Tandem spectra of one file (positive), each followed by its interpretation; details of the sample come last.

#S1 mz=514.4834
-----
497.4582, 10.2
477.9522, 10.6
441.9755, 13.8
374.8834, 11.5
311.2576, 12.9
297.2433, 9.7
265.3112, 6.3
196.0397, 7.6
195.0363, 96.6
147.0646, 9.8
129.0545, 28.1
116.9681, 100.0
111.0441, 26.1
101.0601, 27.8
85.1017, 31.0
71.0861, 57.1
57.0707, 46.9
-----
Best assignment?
Best ion formula, uncertain: C31H64NO4+. This ion alone may not settle the call. Much of the strong signal is not assigned to this ion. Retention time: 1.5 min.

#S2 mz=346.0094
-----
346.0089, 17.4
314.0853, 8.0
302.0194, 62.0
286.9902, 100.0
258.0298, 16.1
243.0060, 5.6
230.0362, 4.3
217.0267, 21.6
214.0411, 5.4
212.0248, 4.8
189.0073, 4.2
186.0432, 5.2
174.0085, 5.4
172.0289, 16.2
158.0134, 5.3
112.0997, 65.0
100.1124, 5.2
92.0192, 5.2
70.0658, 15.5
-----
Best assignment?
Losses from the precursor: CO2 to 302.0194. Low-mass fragments fit 100.1124 C6H14N+, 70.0658 C4H8N+. Retention time: 1.5 min.

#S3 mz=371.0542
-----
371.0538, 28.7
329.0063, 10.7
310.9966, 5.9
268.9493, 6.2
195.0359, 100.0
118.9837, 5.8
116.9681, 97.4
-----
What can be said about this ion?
Likely metal adduct ion. Retention time: 1.5 min.

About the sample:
Species: Homo sapiens
Mass spectrometer: Q-Exactive MS
Study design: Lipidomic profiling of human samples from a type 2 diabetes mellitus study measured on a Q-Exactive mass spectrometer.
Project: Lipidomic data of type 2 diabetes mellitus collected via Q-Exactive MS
Keywords: metabolomics
MassIVE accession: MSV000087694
